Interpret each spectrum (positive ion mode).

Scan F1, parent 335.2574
strong (>30%): 317.2099 85.1011 [C6H13+] 95.0853 [C7H11+] 119.0854 [C9H11+] 107.0853 [C8H11+] 93.0698 [C7H9+] 133.1009 [C10H13+] 159.1166 [C12H15+] 145.1010 [C11H13+] 299.1992 173.1322 [C13H17+] 121.1009 [C9H13+] 105.0697 [C8H9+] 147.1166 [C11H15+] 123.0803 [C8H11O+] 285.1836 81.0699 [C6H9+] 109.1009 [C8H13+] 85.0647 [C5H9O+]
medium (5-30%): 185.1321 233.1530 [C15H21O2+] 135.0801 [C9H11O+]
Result: The ion is C21H35O3+. RT = 585 s

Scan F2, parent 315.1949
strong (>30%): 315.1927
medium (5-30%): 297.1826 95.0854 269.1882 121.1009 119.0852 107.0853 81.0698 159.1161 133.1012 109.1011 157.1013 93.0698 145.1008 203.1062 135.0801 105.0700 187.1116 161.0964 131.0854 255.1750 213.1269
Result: Mass differences fit CH2O2 to 269.1882. Fragments with one fitting formula: 159.1161 C12H15+, 157.1013 C12H13+, 145.1008 C11H13+, 135.0801 C9H11O+, 133.1012 C10H13+, 131.0854 C10H11+, 121.1009 C9H13+, 119.0852 C9H11+, 109.1011 C8H13+, 107.0853 C8H11+, 105.0700 C8H9+, 95.0854 C7H11+, 93.0698 C7H9+, 81.0698 C6H9+. RT = 578 s

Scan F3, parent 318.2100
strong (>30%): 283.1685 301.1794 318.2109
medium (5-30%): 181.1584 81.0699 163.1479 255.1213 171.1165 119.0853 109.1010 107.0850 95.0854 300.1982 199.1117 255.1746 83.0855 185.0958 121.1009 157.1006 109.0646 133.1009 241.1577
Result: Mass differences fit H2O to 300.1982. Fragments with one fitting formula: 109.1010 C8H13+, 109.0646 C7H9O+, 107.0850 C8H11+, 95.0854 C7H11+, 83.0855 C6H11+, 81.0699 C6H9+. RT = 582 s

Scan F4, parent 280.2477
strong (>30%): 89.0596 151.0963 [C6H15O4+] 263.2213 [C14H31O4+ (loss of NH3)] 133.0856
medium (5-30%): 263.1629 262.1878 105.0699 [C8H9+] 95.0854 [C7H11+] 157.1016
weak (<5%): 201.1843 [C12H25O2+ (loss of C2H9NO2)] 85.0647 [C5H9O+] 109.1010 [C8H13+] 143.0856
Result: [M+NH4]+ of C14H30O4; a weak lead is 2-[2-(2-octoxyethoxy)ethoxy]ethanol, CCCCCCCCOCCOCCOCCO or something close to it. Class: Organooxygen compounds. RT = 572 s.
Candidates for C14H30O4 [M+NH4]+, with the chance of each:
  2-[2-(2-octoxyethoxy)ethoxy]ethanol, CCCCCCCCOCCOCCOCCO: 0.43
  other: 0.57

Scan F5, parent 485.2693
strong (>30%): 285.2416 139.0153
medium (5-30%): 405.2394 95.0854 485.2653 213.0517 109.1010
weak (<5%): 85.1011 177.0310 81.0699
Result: Fragments with one fitting formula: 109.1010 C8H13+, 95.0854 C7H11+. RT = 580 s

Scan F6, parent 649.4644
strong (>30%): 649.4628 [C36H66NaO8+ precursor]
medium (5-30%): 487.2875 109.0642 [C7H9O+]
weak (<5%): 230.2475 81.0700 [C6H9+] 133.1010 [C10H13+] 121.1006 [C9H13+] 119.0857 [C9H11+] 145.1007 [C11H13+] 107.0853 [C8H11+] 365.1038 617.3929 109.1010 [C8H13+] 231.2504 201.1274 [C14H17O+] 135.0800 [C9H11O+] 93.0699 [C7H9+] 184.0733 [C9H12O4+•] 579.5284 105.0696 [C8H9+] 95.0852 [C7H11+] 435.3256
Result: Likely formula C36H66O8 ([M+Na]+, ion C36H66NaO8+). This ion alone may not settle the call. RT = 566 s

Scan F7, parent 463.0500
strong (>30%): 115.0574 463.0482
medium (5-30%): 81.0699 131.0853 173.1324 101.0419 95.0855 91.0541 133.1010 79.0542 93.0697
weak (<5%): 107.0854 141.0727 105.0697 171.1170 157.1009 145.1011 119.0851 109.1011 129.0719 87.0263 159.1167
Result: Fragments with one fitting formula: 173.1324 C13H17+, 133.1010 C10H13+, 131.0853 C10H11+, 95.0855 C7H11+, 93.0697 C7H9+, 91.0541 C7H7+, 81.0699 C6H9+, 79.0542 C6H7+. RT = 568 s

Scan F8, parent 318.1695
strong (>30%): 285.1715 256.1327 [C16H18NO2+ (loss of C2H6O2)]
medium (5-30%): 258.1119 [C15H16NO3+ (loss of C3H8O)] 284.1637 270.2783 318.1729 [C18H24NO4+ precursor] 165.0545 [C9H9O3+] 259.1197 [C15H17NO3+•] 272.1276 [C16H18NO3+ (loss of C2H6O)] 238.1221 [C16H16NO+ (loss of C2H8O3)] 301.1783 283.1692 300.2020
weak (<5%): 95.0854 [C7H11+] 85.1012 [C6H13+] 228.1383 286.1788 109.1009 119.0851 171.0996 81.0693 137.0590
Result: The ion is C18H24NO4+. RT = 588 s

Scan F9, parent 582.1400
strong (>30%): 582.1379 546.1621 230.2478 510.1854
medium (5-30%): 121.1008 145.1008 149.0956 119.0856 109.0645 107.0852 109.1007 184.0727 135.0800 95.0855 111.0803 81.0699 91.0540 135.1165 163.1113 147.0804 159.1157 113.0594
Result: Mass differences fit HCl to 546.1621. Fragments with one fitting formula: 163.1113 C11H15O+, 149.0956 C10H13O+, 145.1008 C11H13+, 135.1165 C10H15+, 135.0800 C9H11O+, 121.1008 C9H13+, 119.0856 C9H11+, 113.0594 C6H9O2+, 111.0803 C7H11O+, 109.1007 C8H13+, 109.0645 C7H9O+, 107.0852 C8H11+, 95.0855 C7H11+, 91.0540 C7H7+, 81.0699 C6H9+. RT = 567 s

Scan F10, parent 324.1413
strong (>30%): 155.0311 [C5H8NaO4+] 307.1893 277.1404 289.1791 123.1165 [C9H15+] 155.1063 [C9H15O2+] 324.1373
medium (5-30%): 109.1010 [C8H13+] 81.0699 [C6H9+] 261.1838 95.0851 [C7H11+] 133.1010 [C10H13+] 289.2146 109.0647 [C7H9O+] 145.1012 [C11H13+] 119.0853 [C9H11+] 271.1682 107.0852 [C8H11+] 149.0956 [C10H13O+] 147.1164 [C11H15+] 89.0597 [C4H9O2+] 121.1011 [C9H13+]
Result: Likely formula C14H23NO6 ([M+Na]+, ion C14H23NNaO6+). Class: Fatty Acyls. This scan alone may not settle the call. RT = 583 s

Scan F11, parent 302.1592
strong (>30%): 123.1165 [C9H15+] 284.1636 83.0491 [C5H7O+]
medium (5-30%): 84.0443 [C4H6NO+] 228.1378 125.0958 [C8H13O+] 81.0699 [C6H9+] 113.0593 [C6H9O2+] 95.0854 [C7H11+] 107.0854 [C8H11+] 122.1090 131.0701 [C6H11O3+] 85.0647 [C5H9O+] 86.0600 [C4H8NO+] 115.0387 [C5H7O3+] 256.1685 83.0855 [C6H11+] 82.0777 266.1526
weak (<5%): 285.2073 170.1175 [C9H16NO2+] 95.0488
Result: Ion formula probably C14H24NO6+. RT = 583 s

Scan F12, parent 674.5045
strong (>30%): 117.0908 [C6H13O2+] 175.1325 [C9H19O3+]
medium (5-30%): 115.0751 [C6H11O2+] 233.1743 [C12H25O4+]
weak (<5%): 99.0804 [C6H11O+] 447.3446 101.0960 [C6H13O+]
Result: Likely PPG (11), CC(O)COC(C)COC(C)COC(C)COC(C)COC(C)COC(C)COC(C)COC(C)COC(C)COC(C)CO (C33H68O12, [M+NH4]+). Class: Organooxygen compounds. RT = 572 s.
Candidates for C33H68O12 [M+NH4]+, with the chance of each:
  PPG (11), CC(O)COC(C)COC(C)COC(C)COC(C)COC(C)COC(C)COC(C)COC(C)COC(C)COC(C)CO: 0.71
  other: 0.29

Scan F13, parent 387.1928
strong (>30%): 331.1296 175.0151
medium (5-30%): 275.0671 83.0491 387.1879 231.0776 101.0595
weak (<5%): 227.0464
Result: Ion formula probably C21H27N2O5+. RT = 571 s

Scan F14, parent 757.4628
strong (>30%): 757.4622 [C42H65N2O10+ precursor] 697.4409 [C40H61N2O8+ (loss of C2H4O2)]
medium (5-30%): 679.4304 [C40H59N2O7+ (loss of C2H6O3)] 739.4516 [C42H63N2O9+ (loss of H2O)]
weak (<5%): 661.4203 [C40H57N2O6+ (loss of C2H8O4)] 248.2004 [C16H26NO+] 112.1119 [C7H14N+] 643.4110 [C40H55N2O5+] 98.0963 [C6H12N+] 721.4395 308.2208 93.0698
Result: Likely formula C42H64N2O10 ([M+H]+, ion C42H65N2O10+). RT = 565 s.
Candidates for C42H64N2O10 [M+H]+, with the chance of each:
  CNCCNCC1(O)C2OC(=O)C=C2C2C(CC3(O)C2(C)CCC2C3(O)CC3CC(C(C)C4CCCC4)CCC4C(O)CCC2(C=O)C34OC(C)=O)C1O (in silico): 0.05
  CNCCNCC1(O)C2OC(=O)C=C2C2C(CC3(OC(C)=O)C2(C)CCC2C3(O)CC3CC(C(C)C4CCCC4)CCC4C(O)CCC2(C=O)C34O)C1O (in silico): 0.03
  CNCCNCC1(O)C2OC(=O)C=C2C2C(CC3(O)C2(C)CCC2C3(O)CC3CC(C(C)C4CCCC4)CCC4C(OC(C)=O)CCC2(C=O)C34O)C1O (in silico): 0.03
  other: 0.89

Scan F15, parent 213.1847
strong (>30%): 213.1843 [C13H25O2+ precursor] 95.0854 [C7H11+] 81.0699 [C6H9+]
medium (5-30%): 121.1009 135.1166 [C10H15+ (loss of C3H10O2)] 107.0853 [C8H11+] 93.0698 [C7H9+] 109.1009 [C8H13+] 177.1633 [C13H21+ (loss of 2 H2O)] 83.0856 [C6H11+] 137.1322 [C10H17+ (loss of C3H8O2)] 157.1003 88.0756 145.0427 99.0803 [C6H11O+] 97.1012 [C7H13+] 79.0542 [C6H7+] 113.0958 [C7H13O+] 129.0475 85.0646 [C5H9O+]
weak (<5%): 171.1162 149.1322 [C11H17+ (loss of C2H8O2)]
Result: Likely formula C13H24O2 ([M+H]+, ion C13H25O2+). RT = 570 s

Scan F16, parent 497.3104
strong (>30%): 109.1010 [C8H13+]
medium (5-30%): 95.0490 [C6H7O+] 107.0854 [C8H11+] 93.0698 [C7H9+] 193.1583 [C13H21O+] 155.0702 [C8H11O3+] 81.0699 [C6H9+] 109.0647 [C7H9O+] 151.1115 [C10H15O+] 83.0491 [C5H7O+] 159.1166 [C12H15+] 123.1167 [C9H15+] 121.1010 [C9H13+] 135.0802 [C9H11O+] 145.1009 [C11H13+] 95.0855 [C7H11+] 127.0750 [C7H11O2+] 85.0647 [C5H9O+] 285.1845 105.0698 [C8H9+] 205.1221 [C13H17O2+] 177.1635 [C13H21+]
Result: Likely formula C27H44O8 ([M+H]+, ion C27H45O8+). RT = 578 s

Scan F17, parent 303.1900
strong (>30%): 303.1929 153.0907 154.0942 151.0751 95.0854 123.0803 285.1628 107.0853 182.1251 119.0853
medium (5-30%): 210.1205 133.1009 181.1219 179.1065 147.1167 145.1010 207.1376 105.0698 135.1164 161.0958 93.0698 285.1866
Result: Fragments with one fitting formula: 147.1167 C11H15+, 145.1010 C11H13+, 135.1164 C10H15+, 133.1009 C10H13+, 123.0803 C8H11O+, 119.0853 C9H11+, 107.0853 C8H11+, 105.0698 C8H9+, 95.0854 C7H11+, 93.0698 C7H9+. RT = 573 s

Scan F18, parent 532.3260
strong (>30%): 532.3274 [C30H46NO7+ precursor] 514.3152 [C30H44NO6+ (loss of H2O)] 154.0859 [C8H12NO2+]
medium (5-30%): 97.0648 [C6H9O+] 136.0752 [C8H10NO+] 95.0855 [C7H11+] 149.0961 [C10H13O+] 145.1010 [C11H13+] 109.1012 [C8H13+] 168.1022 [C9H14NO2+] 119.0855 [C9H11+] 327.1967 81.0699 [C6H9+] 109.0648 [C7H9O+] 95.0490 [C6H7O+] 133.1013 [C10H13+] 496.3073 135.0806 [C9H11O+] 121.1011 [C9H13+] 107.0854 [C8H11+] 93.0697 [C7H9+]
weak (<5%): 91.0541 [C7H7+]
Result: Likely formula C30H45NO7 ([M+H]+, ion C30H46NO7+). RT = 570 s

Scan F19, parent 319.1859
strong (>30%): 123.1165 [C9H15+] 84.0443 [C4H6NO+] 125.0958 [C8H13O+] 122.1088 83.0491 [C5H7O+]
medium (5-30%): 107.0853 [C8H11+] 170.1172 [C9H16NO2+] 86.0599 [C4H8NO+] 140.1192 115.0387 [C5H7O3+] 83.0855 [C6H11+] 81.0699 [C6H9+] 112.0880 139.1114 [C9H15O+] 284.1648 85.0647 [C5H9O+] 97.1010 [C7H13+] 124.0754 [C7H10NO+]
weak (<5%): 82.0777 95.0853 [C7H11+] 109.1009 [C8H13+] 96.0442
Result: Likely formula C14H23NO6 ([M+NH4]+, ion C14H27N2O6+). This ion alone may not settle the call. RT = 581 s

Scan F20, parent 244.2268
strong (>30%): 227.2002 [C14H27O2+ (loss of NH3)] 244.2267 [C14H30NO2+ precursor] 202.0859 95.0854 [C7H11+]
medium (5-30%): 109.1011 [C8H13+] 226.2163 [C14H28NO+ (loss of H2O)] 85.1011 [C6H13+] 183.1742 [C12H23O+ (loss of C2H7NO)] 81.0700 [C6H9+] 123.1166 [C9H15+] 226.2528 83.0854 [C6H11+] 97.1011 [C7H13+] 191.1789 [C14H23+ (loss of 2 H2O + NH3)]
weak (<5%): 174.0911
Result: Tentatively the lipid NAE 12:0 (C14H29NO2, [M+H]+). RT = 587 s

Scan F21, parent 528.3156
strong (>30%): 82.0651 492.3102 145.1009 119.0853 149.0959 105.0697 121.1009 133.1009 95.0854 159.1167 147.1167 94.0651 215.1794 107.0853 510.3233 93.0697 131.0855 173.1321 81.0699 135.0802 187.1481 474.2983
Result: Fragments with one fitting formula: 173.1321 C13H17+, 159.1167 C12H15+, 149.0959 C10H13O+, 147.1167 C11H15+, 145.1009 C11H13+, 135.0802 C9H11O+, 133.1009 C10H13+, 131.0855 C10H11+, 121.1009 C9H13+, 119.0853 C9H11+, 107.0853 C8H11+, 105.0697 C8H9+, 95.0854 C7H11+, 94.0651 C6H8N+, 93.0697 C7H9+, 82.0651 C5H8N+, 81.0699 C6H9+. RT = 584 s

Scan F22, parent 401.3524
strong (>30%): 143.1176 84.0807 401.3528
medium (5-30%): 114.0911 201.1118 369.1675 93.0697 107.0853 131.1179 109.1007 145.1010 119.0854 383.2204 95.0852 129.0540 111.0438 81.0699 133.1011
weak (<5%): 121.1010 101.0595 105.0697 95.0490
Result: Ranked ion formulas (unconfirmed): C26H45N2O+, score 0.52. If right, neutral C26H44N2O, [M+H]+. If C26H45N2O+: peaks explained: 145.1010 C11H13+, 143.1176 C7H15N2O+, 133.1011 C10H13+, 131.1179 C6H15N2O+, 121.1010 C9H13+, 119.0854 C9H11+, 114.0911 C6H12NO+, 109.1007 C8H13+, 107.0853 C8H11+, 105.0697 C8H9+, 95.0852 C7H11+, 95.0490 C6H7O+, 93.0697 C7H9+, 84.0807 C5H10N+, 81.0699 C6H9+. RT = 568 s
